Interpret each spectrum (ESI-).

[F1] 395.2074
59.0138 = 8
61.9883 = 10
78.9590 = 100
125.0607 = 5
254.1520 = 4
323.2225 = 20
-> Fragments: 323.2225 C19H31O4-, 125.0607 C7H9O2-, 59.0138 C2H3O2-. Tentative composition C21H31O7-. Much of the strong signal is not assigned to this ion. CE 27.5.

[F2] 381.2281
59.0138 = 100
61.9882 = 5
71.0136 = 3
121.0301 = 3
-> Tentative composition C21H33O6-. (p = 0.87). CE 27.5.

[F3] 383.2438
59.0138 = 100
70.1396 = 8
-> Ion C21H35O6-, likely [M-H]- of C21H36O6; structure open. (p = 0.70). CE 27.5.

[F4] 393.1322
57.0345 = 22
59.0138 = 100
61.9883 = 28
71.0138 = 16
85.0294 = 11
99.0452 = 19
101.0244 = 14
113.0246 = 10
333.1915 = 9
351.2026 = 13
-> Fragments with one fitting formula: 113.0246 C5H5O3-, 101.0244 C4H5O3-, 99.0452 C5H7O2-, 85.0294 C4H5O2-, 71.0138 C3H3O2-, 59.0138 C2H3O2-, 57.0345 C3H5O-. Formula: undetermined. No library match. CE 27.5.

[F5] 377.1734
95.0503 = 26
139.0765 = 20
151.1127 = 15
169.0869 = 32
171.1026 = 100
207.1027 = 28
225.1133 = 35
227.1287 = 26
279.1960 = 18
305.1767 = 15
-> Fragments: 225.1133 C12H17O4-, 171.1026 C9H15O3-, 169.0869 C9H13O3-. Tentatively the lipid FA 18:3;O4 (C18H30O6, [M+Cl]-). (p = 0.50). CE 27.5.

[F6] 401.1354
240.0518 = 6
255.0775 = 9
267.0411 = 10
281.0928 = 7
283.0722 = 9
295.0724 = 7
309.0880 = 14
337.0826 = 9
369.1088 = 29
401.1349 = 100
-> Losses from the precursor: CH4O to 369.1088, C6H10O4 to 255.0775. Assigned ions: 309.0880 C17H13N2O4-, 295.0724 C16H11N2O4-, 283.0722 C15H11N2O4-, 255.0775 C14H11N2O3-. Ion formula C20H21N2O7-; adduct and structure open. (p = 0.93). CE 27.5.

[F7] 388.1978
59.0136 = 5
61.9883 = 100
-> Ion formula C18H30NO8-; adduct and structure open. (p = 0.96). CE 27.5.

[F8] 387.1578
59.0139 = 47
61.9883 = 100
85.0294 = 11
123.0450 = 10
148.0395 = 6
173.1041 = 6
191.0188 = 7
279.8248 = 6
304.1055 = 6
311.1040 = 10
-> Fragments with one fitting formula: 123.0450 C7H7O2-, 85.0294 C4H5O2-, 59.0139 C2H3O2-. Formula: undetermined. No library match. CE 27.5.

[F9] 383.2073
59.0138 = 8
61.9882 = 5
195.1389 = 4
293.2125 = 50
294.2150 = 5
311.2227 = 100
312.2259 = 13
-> Fragment formulas: 311.2227 C18H31O4-, 293.2125 C18H29O3-. Ion C20H31O7-, likely [M-H]- of C20H32O7; structure open. (p = 0.78). CE 27.5.

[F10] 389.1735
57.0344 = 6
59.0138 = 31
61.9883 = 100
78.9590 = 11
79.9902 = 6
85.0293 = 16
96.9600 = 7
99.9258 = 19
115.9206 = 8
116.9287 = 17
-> Fragments with one fitting formula: 85.0293 C4H5O2-, 59.0138 C2H3O2-, 57.0344 C3H5O-. Formula: undetermined. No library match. CE 27.5.

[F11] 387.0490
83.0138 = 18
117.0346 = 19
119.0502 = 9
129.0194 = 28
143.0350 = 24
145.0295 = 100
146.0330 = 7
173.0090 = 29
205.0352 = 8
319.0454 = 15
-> Fragment formulas: 173.0090 C6H5O6-, 145.0295 C9H5O2-. Ion C16H16ClO9-, likely [M+Cl]- of C16H16O9; structure open. (p = 0.75). CE 27.5.

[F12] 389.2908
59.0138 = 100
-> Ion C21H41O6-, likely [M-H]- of C21H42O6; structure open. (p = 0.71). CE 27.5.

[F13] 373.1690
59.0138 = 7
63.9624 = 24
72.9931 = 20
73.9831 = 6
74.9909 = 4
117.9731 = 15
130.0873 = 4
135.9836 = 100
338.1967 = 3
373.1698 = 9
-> Fragments with one fitting formula: 72.9931 C2HO3-, 59.0138 C2H3O2-. Tentative formulas, best first: C18H29O6S- 0.35. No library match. CE 27.5.

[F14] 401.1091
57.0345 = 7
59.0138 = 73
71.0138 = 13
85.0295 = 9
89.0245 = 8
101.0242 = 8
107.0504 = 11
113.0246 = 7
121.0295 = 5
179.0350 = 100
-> Ion C17H21O11-, likely [M-H]- of C17H22O11; structure open. (p = 0.83). CE 27.5.

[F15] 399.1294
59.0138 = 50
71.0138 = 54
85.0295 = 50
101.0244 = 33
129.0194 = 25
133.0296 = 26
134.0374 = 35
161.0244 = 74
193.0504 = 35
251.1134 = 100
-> Main product ions: 251.1134 C10H19O7-, 161.0244 C9H5O3-, 71.0138 C3H3O2-. Ion C18H23O10-, likely [M-H]- of C18H24O10; structure open. (p = 0.85). CE 27.5.

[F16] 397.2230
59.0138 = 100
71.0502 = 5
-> Assigned ions: 71.0502 C4H7O-, 59.0138 C2H3O2-. Ion C21H33O7-, likely [M-H]- of C21H34O7; structure open. (p = 0.84). CE 27.5.

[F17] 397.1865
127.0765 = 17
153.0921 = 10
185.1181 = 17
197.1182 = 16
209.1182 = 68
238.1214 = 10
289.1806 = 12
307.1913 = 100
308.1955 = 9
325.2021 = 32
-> Main product ions: 325.2021 C18H29O5-, 307.1913 C18H27O4-, 209.1182 C12H17O3-, 197.1182 C11H17O3-, 185.1181 C10H17O3-, 127.0765 C7H11O2-. Tentative composition C20H29O8-. (p = 0.51). CE 27.5.

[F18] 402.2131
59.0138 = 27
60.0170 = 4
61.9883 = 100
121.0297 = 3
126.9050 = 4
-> Tentative composition C19H32NO8-. (p = 0.88). CE 27.5.

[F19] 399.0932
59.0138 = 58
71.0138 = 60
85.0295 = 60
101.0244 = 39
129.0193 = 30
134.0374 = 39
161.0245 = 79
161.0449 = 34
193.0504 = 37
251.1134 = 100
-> Assigned ions: 161.0245 C9H5O3-, 85.0295 C4H5O2-. Ion C17H19O11-, likely [M-H]- of C17H20O11; structure open. (p = 0.97). CE 27.5.
Possible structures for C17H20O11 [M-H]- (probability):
COc1cc(C=CC(=O)OC(C(=O)O)C(O)C(OC)C(O)C(=O)O)ccc1O: 0.10
COC(=O)C(OC(=O)C=Cc1ccc(O)c(OC)c1)C(O)C(O)C(O)C(=O)O (in silico): 0.08
none of these: 0.82

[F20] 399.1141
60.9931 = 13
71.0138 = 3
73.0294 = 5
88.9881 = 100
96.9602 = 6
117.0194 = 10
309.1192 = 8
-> Fragment formulas: 309.1192 C12H21O9-, 117.0194 C4H5O4-, 88.9881 C2HO4-, 60.9931 CHO3-. Tentative composition C14H23O13-. (p = 0.61). CE 27.5.

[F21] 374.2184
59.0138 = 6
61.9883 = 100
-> Fragments with one fitting formula: 59.0138 C2H3O2-. Tentative formulas, best first: C18H32NO7- 0.82. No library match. CE 27.5.

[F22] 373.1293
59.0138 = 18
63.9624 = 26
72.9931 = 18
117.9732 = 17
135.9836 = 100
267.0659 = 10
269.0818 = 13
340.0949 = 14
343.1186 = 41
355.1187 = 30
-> Losses from the precursor: H2O to 355.1187, CH2O to 343.1186. Fragments: 355.1187 C20H19O6-, 343.1186 C19H19O6-, 72.9931 C2HO3-. Ion C20H21O7-, likely [M-H]- of C20H22O7; structure open. CE 27.5.

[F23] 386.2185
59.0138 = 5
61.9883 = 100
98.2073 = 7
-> Ion formula C19H32NO7-; adduct and structure open. (p = 0.93). CE 27.5.

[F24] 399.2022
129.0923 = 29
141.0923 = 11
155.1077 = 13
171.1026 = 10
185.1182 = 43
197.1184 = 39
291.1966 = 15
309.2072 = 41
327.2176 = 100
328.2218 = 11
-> Main product ions: 327.2176 C18H31O5-, 185.1182 C10H17O3-. Tentative composition C20H31O8-. (p = 0.80). CE 27.5.

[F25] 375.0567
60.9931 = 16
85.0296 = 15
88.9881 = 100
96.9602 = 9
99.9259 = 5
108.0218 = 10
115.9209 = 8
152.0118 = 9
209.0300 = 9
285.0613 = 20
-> Assigned ions: 285.0613 C12H13O8-, 88.9881 C2HO4-, 60.9931 CHO3-. Tentative composition C14H15O12-. (p = 0.90). CE 27.5.

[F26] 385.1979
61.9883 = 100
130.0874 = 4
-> Tentative composition C18H29N2O7-. (p = 0.53). CE 27.5.

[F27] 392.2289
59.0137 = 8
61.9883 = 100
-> Tentative composition C18H34NO8-. (p = 0.67). CE 27.5.

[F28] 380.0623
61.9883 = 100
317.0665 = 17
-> Tentative formulas, best first: C16H14NO10- 0.89. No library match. CE 27.5.

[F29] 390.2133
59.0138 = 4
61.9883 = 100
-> Tentative formulas, best first: C18H32NO8- 0.86. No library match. CE 27.5.

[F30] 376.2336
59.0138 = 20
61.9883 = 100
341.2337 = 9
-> Tentative composition C18H34NO7-. (p = 0.74). CE 27.5.

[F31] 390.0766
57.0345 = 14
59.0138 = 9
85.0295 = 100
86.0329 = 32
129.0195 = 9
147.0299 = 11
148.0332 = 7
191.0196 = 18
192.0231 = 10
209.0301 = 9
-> Fragments with one fitting formula: 129.0195 C5H5O4-, 85.0295 C4H5O2-, 59.0138 C2H3O2-, 57.0345 C3H5O-. Formula: undetermined. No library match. CE 27.5.

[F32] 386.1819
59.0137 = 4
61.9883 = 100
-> Ion formula C18H28NO8-; adduct and structure open. (p = 0.98). CE 27.5.

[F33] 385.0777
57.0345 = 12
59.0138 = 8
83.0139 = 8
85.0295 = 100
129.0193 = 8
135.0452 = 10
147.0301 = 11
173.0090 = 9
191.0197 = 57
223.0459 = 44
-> Peaks explained: 223.0459 C7H11O8-, 191.0197 C6H7O7-, 147.0301 C5H7O5-, 135.0452 C8H7O2-, 85.0295 C4H5O2-, 57.0345 C3H5O-. Likely O-Feruloylgalactaric acid, COc1cc(C=CC(=O)OC(C(=O)O)C(O)C(O)C(O)C(=O)O)ccc1O (C16H18O11, [M-H]-). (p = 0.78). CE 27.5.
Possible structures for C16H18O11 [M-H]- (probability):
O-Feruloylgalactaric acid, COc1cc(C=CC(=O)OC(C(=O)O)C(O)C(O)C(O)C(=O)O)ccc1O: 0.78
none of these: 0.22

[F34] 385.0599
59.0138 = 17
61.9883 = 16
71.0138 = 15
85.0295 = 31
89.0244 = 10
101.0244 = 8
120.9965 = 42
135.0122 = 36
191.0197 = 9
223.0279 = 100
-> Assigned ions: 223.0279 C7H11O6S-, 135.0122 C4H7O3S-, 120.9965 C3H5O3S-. Tentative composition C16H17O9S-. (p = 0.59). CE 27.5.

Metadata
Study organism: Begonia cucullata
Acquired on: Q Exactive
Study: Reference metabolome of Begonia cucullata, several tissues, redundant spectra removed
